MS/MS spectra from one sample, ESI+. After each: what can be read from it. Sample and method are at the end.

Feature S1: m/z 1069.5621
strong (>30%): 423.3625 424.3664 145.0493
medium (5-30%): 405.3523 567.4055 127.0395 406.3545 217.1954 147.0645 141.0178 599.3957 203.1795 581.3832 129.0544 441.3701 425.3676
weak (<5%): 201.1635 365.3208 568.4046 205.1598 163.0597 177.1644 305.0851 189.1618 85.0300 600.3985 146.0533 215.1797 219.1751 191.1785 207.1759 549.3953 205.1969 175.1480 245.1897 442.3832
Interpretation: [M+H]+ of C54H84O21; probably Soyasaponin bg, CC1=C(O)C(=O)CC(OC2CC(C)(C)CC3C4=CCC5C6(C)CCC(OC7OC(C(=O)O)C(O)C(O)C7OC7OC(CO)C(O)C(O)C7OC7OC(C)C(O)C(O)C7O)C(C)(CO)C6CCC5(C)C4(C)CCC23C)O1 or a near isomer. (p = 0.72). It comes off at 6.1 min.
Chance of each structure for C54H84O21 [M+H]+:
  Soyasaponin bg, CC1=C(O)C(=O)CC(OC2CC(C)(C)CC3C4=CCC5C6(C)CCC(OC7OC(C(=O)O)C(O)C(O)C7OC7OC(CO)C(O)C(O)C7OC7OC(C)C(O)C(O)C7O)C(C)(CO)C6CCC5(C)C4(C)CCC23C)O1, p=72%
  other, p=28%
Peak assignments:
  127.0395 C6H7O3+
  129.0544 C6H9O3+
  141.0178 C6H5O4+
  145.0493 C6H9O4+
  147.0645 C6H11O4+
  201.1635 C15H21+
  203.1795 C15H23+
  205.1598 C14H21O+
  217.1954 C16H25+
  365.3208 C27H41+
  405.3523 C30H45+
  423.3625 C30H47O+
  599.3957 C36H55O7+

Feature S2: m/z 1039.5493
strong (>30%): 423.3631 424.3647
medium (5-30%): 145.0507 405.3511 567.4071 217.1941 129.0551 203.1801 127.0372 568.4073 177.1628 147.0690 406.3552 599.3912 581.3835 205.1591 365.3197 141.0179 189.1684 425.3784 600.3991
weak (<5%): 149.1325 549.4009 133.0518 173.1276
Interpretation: [M+H]+ of C53H82O20; probably 3-Rha(1-2)Ara(1-2)GluA-22-DDMP Soyasaponenol B (NMR), CC1=C(O)C(=O)CC(OC2CC(C)(C)CC3C4=CCC5C6(C)CCC(OC7OC(C(=O)O)C(O)C(O)C7OC7OCC(O)C(O)C7OC7OC(C)C(O)C(O)C7O)C(C)(CO)C6CCC5(C)C4(C)CCC23C)O1 or a near isomer. Class: Organooxygen compounds. (p = 0.79). It comes off at 6.2 min.
Chance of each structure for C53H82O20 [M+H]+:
  3-Rha(1-2)Ara(1-2)GluA-22-DDMP Soyasaponenol B (NMR), CC1=C(O)C(=O)CC(OC2CC(C)(C)CC3C4=CCC5C6(C)CCC(OC7OC(C(=O)O)C(O)C(O)C7OC7OCC(O)C(O)C7OC7OC(C)C(O)C(O)C7O)C(C)(CO)C6CCC5(C)C4(C)CCC23C)O1, p=79%
  other, p=21%
Peak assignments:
  129.0551 C6H9O3+
  141.0179 C6H5O4+
  145.0507 C6H9O4+
  203.1801 C15H23+
  205.1591 C14H21O+
  365.3197 C27H41+
  405.3511 C30H45+
  423.3631 C30H47O+
  425.3784 C30H49O+
  581.3835 C36H53O6+

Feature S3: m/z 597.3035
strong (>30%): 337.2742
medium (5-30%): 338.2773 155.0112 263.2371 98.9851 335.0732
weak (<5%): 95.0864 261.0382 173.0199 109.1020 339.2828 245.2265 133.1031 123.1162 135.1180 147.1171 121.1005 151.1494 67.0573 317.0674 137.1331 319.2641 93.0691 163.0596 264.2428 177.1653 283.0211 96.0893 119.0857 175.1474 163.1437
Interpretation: Tentatively the lipid LPI 18:2 (C27H49O12P, [M+H]+). (p = 0.67). It comes off at 6.6 min.
Peak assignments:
  95.0864 C7H11+
  98.9851 H4O4P+
  155.0112 C3H8O5P+
  261.0382 C6H14O9P+
  263.2371 C18H31O+
  335.0732 C9H20O11P+
  337.2742 C21H37O3+

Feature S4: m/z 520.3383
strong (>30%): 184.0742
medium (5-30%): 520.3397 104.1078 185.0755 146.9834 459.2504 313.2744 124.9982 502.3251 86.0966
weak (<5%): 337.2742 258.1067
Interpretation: Tentatively the lipid LPC 18:2 (C26H50NO7P, [M+H]+). (p = 0.54). It comes off at 6.9 min.
Peak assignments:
  86.0966 C5H12N+
  104.1078 C5H14NO+
  146.9834 C4H4O4P+
  184.0742 C5H15NO4P+
  313.2744 C19H37O3+
  337.2742 C21H37O3+
  520.3397 precursor

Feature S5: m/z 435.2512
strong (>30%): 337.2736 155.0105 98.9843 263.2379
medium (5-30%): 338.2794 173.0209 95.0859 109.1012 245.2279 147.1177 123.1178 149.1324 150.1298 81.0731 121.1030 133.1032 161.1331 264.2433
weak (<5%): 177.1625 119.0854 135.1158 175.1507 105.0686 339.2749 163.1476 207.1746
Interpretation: Tentatively the lipid LPA 18:2 (C21H39O7P, [M+H]+). (p = 0.58). It comes off at 7.1 min.
Peak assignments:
  95.0859 C7H11+
  98.9843 H4O4P+
  109.1012 C8H13+
  119.0854 C9H11+
  123.1178 C9H15+
  147.1177 C11H15+
  149.1324 C11H17+
  155.0105 C3H8O5P+
  161.1331 C12H17+
  173.0209 C3H10O6P+
  245.2279 C18H29+
  263.2379 C18H31O+
  337.2736 C21H37O3+

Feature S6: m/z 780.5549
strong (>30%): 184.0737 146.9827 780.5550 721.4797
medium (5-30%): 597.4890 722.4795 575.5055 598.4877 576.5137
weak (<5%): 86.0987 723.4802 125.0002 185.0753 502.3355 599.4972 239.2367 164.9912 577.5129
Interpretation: Tentative composition C42H80NNaO8P+. Class: Glycerophospholipids. (p = 0.62). It comes off at 8.2 min.
Peak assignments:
  146.9827 C2H5NaO4P+
  721.4797 C39H71NaO8P+
  780.5550 precursor

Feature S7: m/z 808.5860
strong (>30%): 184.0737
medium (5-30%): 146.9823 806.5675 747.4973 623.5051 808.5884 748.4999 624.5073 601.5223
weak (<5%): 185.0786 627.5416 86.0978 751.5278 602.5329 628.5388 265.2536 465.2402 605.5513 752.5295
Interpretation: Tentative composition C44H84NNaO8P+. This scan alone may not settle the call. (p = 0.72). It comes off at 9.3 min.
Peak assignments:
  146.9823 C2H5NaO4P+
  601.5223 C39H69O4+
  624.5073 C35H72NNaO4P+
  808.5884 precursor

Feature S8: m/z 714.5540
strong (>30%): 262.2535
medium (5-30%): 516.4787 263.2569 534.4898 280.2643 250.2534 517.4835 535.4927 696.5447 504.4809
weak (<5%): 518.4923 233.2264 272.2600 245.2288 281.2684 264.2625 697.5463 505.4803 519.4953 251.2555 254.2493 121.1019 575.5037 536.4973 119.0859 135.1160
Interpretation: Tentatively the lipid HexCer 34:2;O3 (C40H75NO9, [M+H]+). (p = 0.53). It comes off at 9.9 min.
Peak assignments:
  233.2264 C17H29+
  250.2534 C17H32N+
  262.2535 C18H32N+
  272.2600 C16H34NO2+
  280.2643 C18H34NO+
  504.4809 C33H62NO2+
  516.4787 C34H62NO2+
  518.4923 C34H64NO2+
  534.4898 C34H64NO3+
  696.5447 C40H74NO8+

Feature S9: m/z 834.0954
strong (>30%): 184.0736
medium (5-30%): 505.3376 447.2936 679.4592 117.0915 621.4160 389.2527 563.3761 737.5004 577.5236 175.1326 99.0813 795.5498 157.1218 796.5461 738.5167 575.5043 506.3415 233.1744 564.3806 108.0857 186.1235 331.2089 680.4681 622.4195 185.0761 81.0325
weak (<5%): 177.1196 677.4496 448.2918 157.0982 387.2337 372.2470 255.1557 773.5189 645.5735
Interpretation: Small ions: 117.0915 C6H13O2+, 99.0813 C6H11O+. It comes off at 10.5 min.

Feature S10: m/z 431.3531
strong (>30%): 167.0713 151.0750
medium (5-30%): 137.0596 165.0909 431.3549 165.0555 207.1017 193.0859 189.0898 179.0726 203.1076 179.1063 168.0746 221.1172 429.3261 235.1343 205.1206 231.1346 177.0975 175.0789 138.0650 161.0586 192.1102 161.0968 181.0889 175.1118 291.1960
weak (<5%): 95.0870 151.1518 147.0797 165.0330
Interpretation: Likely formula C28H46O3 ([M+H]+, ion C28H47O3+). (p = 0.70). It comes off at 10.6 min.
Chance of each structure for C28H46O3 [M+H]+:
  CC1=C(C)C2=C(CCC(C)(CCCC(C)CCCC(C)CCCC(C)C)O2)C(=O)C1=O, p=11%
  CC(=CCC1=C(O)C(C)=C(C)C(=O)C1=O)CCCC(C)CCCC(C)CCCC(C)C, p=6%
  Cc1c(O)cc2c(c1C)OC(C)(CCCC(C)CCCC(C)CCCC(C)C)CC2=O, p=5%
  Cc1c(O)cc2c(c1C=O)OC(C)(CCCC(C)CCCC(C)CCCC(C)C)CC2, p=3%
  other, p=75%
Peak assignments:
  137.0596 C8H9O2+
  151.0750 C9H11O2+
  161.0968 C11H13O+
  165.0555 C9H9O3+
  165.0909 C10H13O2+
  167.0713 C9H11O3+
  175.1118 C12H15O+
  179.1063 C11H15O2+
  193.0859 C11H13O3+
  203.1076 C13H15O2+
  207.1017 C12H15O3+
  221.1172 C13H17O3+
  235.1343 C14H19O3+
  291.1960 C18H27O3+
  431.3549 precursor

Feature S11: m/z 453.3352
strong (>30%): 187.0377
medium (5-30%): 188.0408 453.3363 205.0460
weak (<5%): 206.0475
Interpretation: Tentative composition C28H46NaO3+. (p = 0.58). It comes off at 10.6 min.
Chance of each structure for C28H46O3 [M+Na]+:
  Cc1c(O)cc2c(c1C=O)OC(C)(CCCC(C)CCCC(C)CCCC(C)C)CC2, p=11%
  Cc1cc(O)c(C=O)c2c1OC(C)(CCCC(C)CCCC(C)CCCC(C)C)CC2, p=10%
  CC(=O)c1c(O)ccc2c1OC(C)(CCCC(C)CCCC(C)CCCC(C)C)CC2, p=6%
  CC(=O)c1cc2c(cc1O)OC(C)(CCCC(C)CCCC(C)CCCC(C)C)CC2, p=4%
  other, p=69%
Peak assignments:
  187.0377 C9H8NaO3+
  453.3363 precursor

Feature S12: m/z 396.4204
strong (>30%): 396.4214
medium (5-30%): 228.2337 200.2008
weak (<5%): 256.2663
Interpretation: Tentative composition C26H54NO+. (p = 0.76). It comes off at 10.8 min.
Peak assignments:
  200.2008 C12H26NO+
  228.2337 C14H30NO+
  396.4214 precursor

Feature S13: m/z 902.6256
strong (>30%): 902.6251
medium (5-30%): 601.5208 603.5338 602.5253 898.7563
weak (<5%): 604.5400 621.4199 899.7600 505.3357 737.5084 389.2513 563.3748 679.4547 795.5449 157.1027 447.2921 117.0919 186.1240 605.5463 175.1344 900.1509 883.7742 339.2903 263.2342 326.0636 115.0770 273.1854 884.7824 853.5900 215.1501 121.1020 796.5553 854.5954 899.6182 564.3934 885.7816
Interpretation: Small ions: 121.1020 C9H13+, 117.0919 C6H13O2+. It comes off at 10.9 min.

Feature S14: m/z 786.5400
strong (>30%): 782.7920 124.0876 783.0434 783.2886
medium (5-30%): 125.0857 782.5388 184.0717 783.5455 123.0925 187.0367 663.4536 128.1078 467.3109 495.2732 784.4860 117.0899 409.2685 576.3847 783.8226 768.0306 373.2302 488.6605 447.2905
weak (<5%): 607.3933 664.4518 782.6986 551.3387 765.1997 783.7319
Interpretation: Small ions: 128.1078 C7H14NO+, 123.0925 C7H11N2+. It comes off at 11.8 min.

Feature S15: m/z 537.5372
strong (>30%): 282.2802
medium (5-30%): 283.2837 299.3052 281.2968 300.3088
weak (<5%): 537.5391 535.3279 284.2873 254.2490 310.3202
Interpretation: Tentatively N-[2-(hexadecanoylamino)ethyl]hexadecanamide, CCCCCCCCCCCCCCCC(=O)NCCNC(=O)CCCCCCCCCCCCCCC or a related isomer (C34H68N2O2, [M+H]+). Class: Fatty Acyls. (p = 0.68). It comes off at 11.9 min.
Chance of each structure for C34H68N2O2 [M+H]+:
  N-[2-(hexadecanoylamino)ethyl]hexadecanamide, CCCCCCCCCCCCCCCC(=O)NCCNC(=O)CCCCCCCCCCCCCCC, p=68%
  other, p=32%
Peak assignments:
  281.2968 C18H37N2+
  282.2802 C18H36NO+
  299.3052 C18H39N2O+
  537.5391 precursor

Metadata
Source given for the study: food metagenome
Mass spectrometer: maXis
Preparation in this study: Ethanol extraction of food samples; C18 reversed-phase UHPLC, Bruker maXis Impact QTOF, positive-mode data-dependent LC-MS/MS.
Study design: Grain, plant, animal-feed and complex food samples from the Global FoodOmics project were profiled by untargeted LC-MS/MS. The design is a survey of many different foods with no intervention.
Method: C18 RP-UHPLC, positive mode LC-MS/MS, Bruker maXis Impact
Material: Grain_mixtures_zoo_foods_other_plant
Food description: mazuri maned wold diet 43
Extract: ethanol
Data set: GFOP - Food - Plate22 grain complex
Tags: Global FoodOmics, GFOP, grain, complex, metabolome, microbiome
Accession: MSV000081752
